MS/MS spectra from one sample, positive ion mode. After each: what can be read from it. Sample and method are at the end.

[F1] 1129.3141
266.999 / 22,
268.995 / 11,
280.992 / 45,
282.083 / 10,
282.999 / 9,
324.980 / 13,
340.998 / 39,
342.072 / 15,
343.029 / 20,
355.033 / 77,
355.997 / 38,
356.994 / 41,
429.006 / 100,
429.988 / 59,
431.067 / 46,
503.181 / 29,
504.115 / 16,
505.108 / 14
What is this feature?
Reads as siloxane background ion. A better scan would help confirm this. Estimated probability 0.93. RT = 1530 s

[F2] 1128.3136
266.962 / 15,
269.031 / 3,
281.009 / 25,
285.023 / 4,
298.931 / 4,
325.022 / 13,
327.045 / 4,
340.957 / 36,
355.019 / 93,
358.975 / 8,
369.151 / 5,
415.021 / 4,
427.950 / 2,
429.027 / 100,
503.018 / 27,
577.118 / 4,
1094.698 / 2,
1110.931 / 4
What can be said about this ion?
Reads as siloxane background ion. A better scan would help confirm this. Estimated probability 0.93. RT = 1531 s

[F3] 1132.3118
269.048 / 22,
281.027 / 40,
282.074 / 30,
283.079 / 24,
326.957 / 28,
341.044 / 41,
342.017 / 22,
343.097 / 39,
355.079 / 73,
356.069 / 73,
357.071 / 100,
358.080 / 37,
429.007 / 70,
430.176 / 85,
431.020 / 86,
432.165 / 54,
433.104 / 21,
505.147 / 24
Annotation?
Reads as siloxane background ion. A better scan would help confirm this. Estimated probability 0.93. RT = 1531 s

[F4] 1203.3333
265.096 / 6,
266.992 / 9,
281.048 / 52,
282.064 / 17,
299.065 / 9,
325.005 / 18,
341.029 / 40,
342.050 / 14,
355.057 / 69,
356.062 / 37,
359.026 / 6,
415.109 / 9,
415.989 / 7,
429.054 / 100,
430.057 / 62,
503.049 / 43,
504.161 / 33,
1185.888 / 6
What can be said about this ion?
Reads as siloxane background ion. A better scan would help confirm this. Estimated probability 0.93. RT = 1543 s

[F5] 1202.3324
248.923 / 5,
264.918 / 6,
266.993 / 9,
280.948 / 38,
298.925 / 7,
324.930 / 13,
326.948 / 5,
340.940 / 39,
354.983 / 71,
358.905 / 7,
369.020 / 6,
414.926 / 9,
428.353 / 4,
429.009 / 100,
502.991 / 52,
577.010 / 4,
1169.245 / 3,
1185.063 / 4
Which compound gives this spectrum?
Reads as siloxane background ion. A better scan would help confirm this. Estimated probability 0.93. RT = 1543 s

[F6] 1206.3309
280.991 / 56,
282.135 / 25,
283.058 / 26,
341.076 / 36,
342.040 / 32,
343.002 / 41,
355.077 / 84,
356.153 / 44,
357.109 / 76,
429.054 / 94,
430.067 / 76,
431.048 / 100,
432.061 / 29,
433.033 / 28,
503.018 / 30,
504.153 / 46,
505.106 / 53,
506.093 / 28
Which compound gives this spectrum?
Reads as siloxane background ion. A better scan would help confirm this. Estimated probability 0.93. RT = 1543 s

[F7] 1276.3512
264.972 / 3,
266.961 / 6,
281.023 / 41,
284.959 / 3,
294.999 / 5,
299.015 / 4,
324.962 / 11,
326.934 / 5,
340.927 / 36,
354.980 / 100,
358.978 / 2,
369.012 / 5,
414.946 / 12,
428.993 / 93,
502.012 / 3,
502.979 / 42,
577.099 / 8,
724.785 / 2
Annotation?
Reads as siloxane background ion. A better scan would help confirm this. Estimated probability 0.93. RT = 1565 s

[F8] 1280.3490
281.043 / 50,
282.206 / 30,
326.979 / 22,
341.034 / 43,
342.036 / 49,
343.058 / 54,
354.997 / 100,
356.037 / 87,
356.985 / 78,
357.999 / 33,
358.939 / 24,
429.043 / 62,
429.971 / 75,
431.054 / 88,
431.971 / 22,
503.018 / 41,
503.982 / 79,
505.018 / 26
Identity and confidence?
Reads as siloxane background ion. A better scan would help confirm this. Estimated probability 0.93. RT = 1565 s

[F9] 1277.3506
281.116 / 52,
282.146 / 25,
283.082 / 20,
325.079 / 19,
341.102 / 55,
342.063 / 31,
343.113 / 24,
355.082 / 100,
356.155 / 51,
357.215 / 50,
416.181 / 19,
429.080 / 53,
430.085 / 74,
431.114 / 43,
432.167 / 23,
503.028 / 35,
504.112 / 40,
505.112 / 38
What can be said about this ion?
Reads as siloxane background ion. A better scan would help confirm this. Estimated probability 0.93. RT = 1569 s

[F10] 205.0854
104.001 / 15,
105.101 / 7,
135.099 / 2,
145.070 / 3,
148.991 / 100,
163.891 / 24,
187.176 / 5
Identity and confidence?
Best ion formula, uncertain: C12H13O3+. A better scan would help confirm this. Some main peaks are unassigned, so the spectrum may be mixed. RT = 1570 s

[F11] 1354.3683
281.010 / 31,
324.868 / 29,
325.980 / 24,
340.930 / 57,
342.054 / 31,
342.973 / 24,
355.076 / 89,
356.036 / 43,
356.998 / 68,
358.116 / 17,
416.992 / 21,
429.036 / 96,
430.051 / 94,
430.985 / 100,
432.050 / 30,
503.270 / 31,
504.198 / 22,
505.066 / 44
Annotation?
Reads as siloxane background ion. A better scan would help confirm this. Estimated probability 0.93. RT = 1581 s

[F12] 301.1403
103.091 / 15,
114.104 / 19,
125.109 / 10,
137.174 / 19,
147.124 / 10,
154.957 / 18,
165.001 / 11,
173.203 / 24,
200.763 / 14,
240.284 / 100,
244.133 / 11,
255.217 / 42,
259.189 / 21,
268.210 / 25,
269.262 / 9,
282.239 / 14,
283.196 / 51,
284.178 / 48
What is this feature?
Best ion formula, uncertain: C16H22NaO4+. A better scan would help confirm this. Some main peaks are unassigned, so the spectrum may be mixed. RT = 1584 s

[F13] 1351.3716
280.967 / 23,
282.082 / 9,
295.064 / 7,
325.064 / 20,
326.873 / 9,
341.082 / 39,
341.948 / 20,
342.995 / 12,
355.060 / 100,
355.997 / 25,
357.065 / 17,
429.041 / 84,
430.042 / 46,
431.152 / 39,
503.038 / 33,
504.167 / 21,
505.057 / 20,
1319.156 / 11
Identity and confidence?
Reads as siloxane background ion. A better scan would help confirm this. Estimated probability 0.93. RT = 1588 s

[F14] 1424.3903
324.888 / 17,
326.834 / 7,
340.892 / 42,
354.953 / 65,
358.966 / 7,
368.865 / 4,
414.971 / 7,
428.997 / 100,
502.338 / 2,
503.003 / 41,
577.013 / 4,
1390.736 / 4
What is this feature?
Reads as siloxane background ion. A better scan would help confirm this. Estimated probability 0.93. RT = 1597 s

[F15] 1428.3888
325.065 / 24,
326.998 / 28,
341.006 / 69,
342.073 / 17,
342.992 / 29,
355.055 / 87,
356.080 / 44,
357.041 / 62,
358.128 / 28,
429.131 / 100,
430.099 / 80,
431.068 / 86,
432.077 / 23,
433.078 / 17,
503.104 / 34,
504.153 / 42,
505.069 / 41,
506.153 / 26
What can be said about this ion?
Reads as siloxane background ion. A better scan would help confirm this. Estimated probability 0.93. RT = 1597 s

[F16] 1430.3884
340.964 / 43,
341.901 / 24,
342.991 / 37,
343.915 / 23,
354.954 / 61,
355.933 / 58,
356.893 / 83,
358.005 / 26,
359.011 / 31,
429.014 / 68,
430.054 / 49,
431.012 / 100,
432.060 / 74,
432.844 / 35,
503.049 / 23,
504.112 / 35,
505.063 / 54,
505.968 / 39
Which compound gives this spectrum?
Reads as siloxane background ion. A better scan would help confirm this. Estimated probability 0.92. RT = 1601 s

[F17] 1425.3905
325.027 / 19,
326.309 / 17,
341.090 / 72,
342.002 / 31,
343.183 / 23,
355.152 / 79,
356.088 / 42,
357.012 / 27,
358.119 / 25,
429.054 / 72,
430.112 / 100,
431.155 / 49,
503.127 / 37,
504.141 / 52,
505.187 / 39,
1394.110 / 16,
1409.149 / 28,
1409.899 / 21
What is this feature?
Reads as siloxane background ion. A better scan would help confirm this. Estimated probability 0.93. RT = 1604 s

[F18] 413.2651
171.029 / 5,
189.008 / 4,
223.095 / 3,
251.105 / 2,
253.123 / 2,
255.167 / 2,
283.115 / 4,
301.140 / 100 [C16H22NaO4+ (loss of C8H16)],
302.179 / 3,
325.242 / 3,
339.189 / 3,
353.232 / 8,
354.199 / 3,
355.258 / 3,
377.240 / 3,
394.374 / 4,
395.249 / 18,
396.203 / 5
Identity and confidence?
Best ion formula, uncertain: C24H38NaO4+. Likely class: Benzene and substituted derivatives. Estimated probability 0.66. RT = 1622 s

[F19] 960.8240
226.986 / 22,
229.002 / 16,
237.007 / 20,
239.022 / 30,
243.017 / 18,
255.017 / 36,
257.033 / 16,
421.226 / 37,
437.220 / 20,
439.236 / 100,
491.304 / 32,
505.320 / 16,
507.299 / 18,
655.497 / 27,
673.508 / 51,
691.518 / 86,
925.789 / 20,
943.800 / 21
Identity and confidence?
Precursor loses NH3 to 943.800, H2O + NH3 to 925.789. RT = 1634 s

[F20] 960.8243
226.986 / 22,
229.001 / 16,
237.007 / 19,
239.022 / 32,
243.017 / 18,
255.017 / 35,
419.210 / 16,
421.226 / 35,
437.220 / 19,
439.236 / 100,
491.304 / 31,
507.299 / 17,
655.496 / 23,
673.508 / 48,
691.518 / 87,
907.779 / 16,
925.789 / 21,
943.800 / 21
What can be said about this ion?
Precursor loses NH3 to 943.800, H2O + NH3 to 925.789. RT = 1667 s

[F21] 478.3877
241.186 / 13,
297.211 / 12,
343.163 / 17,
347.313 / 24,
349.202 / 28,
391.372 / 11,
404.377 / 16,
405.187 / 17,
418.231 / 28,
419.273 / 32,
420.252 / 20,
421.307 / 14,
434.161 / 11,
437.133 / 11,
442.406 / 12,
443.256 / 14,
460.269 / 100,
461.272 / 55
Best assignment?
Best ion formula, uncertain: C29H52NO4+. A better scan would help confirm this. Some main peaks are unassigned, so the spectrum may be mixed. RT = 1693 s

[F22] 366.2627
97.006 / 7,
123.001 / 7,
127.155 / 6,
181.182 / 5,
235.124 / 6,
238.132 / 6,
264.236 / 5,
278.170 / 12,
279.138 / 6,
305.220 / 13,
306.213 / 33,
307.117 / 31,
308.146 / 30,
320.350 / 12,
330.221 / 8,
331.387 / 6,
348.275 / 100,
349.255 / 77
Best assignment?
Best ion formula, uncertain: C21H36NO4+. A better scan would help confirm this. Some main peaks are unassigned, so the spectrum may be mixed. RT = 1700 s

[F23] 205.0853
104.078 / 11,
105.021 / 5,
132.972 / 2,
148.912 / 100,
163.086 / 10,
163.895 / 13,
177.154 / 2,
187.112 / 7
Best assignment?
Best ion formula, uncertain: C12H13O3+. A better scan would help confirm this. Some main peaks are unassigned, so the spectrum may be mixed. RT = 1704 s

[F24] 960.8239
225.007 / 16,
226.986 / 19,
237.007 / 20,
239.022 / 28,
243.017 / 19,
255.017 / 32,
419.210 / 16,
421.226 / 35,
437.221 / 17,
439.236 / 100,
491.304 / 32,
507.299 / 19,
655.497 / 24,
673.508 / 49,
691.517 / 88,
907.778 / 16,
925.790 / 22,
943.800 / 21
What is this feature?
Best ion formula, uncertain: C57H111NNaO8+. This ion alone may not settle the call. RT = 1710 s

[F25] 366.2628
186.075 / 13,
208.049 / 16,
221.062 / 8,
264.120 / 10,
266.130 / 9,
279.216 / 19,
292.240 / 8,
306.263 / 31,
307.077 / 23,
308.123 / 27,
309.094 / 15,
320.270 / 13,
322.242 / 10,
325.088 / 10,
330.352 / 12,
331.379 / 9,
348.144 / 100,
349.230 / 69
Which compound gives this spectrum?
Best ion formula, uncertain: C21H36NO4+. Some main peaks are unassigned, so the spectrum may be mixed. RT = 1727 s

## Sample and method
Instrument: LTQ Velos ETD
Study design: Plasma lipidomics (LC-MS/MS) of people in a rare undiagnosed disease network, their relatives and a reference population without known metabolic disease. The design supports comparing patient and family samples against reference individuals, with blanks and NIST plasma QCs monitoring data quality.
Run type: blank
Method: LC-MS/MS lipidomics positive mode
Project: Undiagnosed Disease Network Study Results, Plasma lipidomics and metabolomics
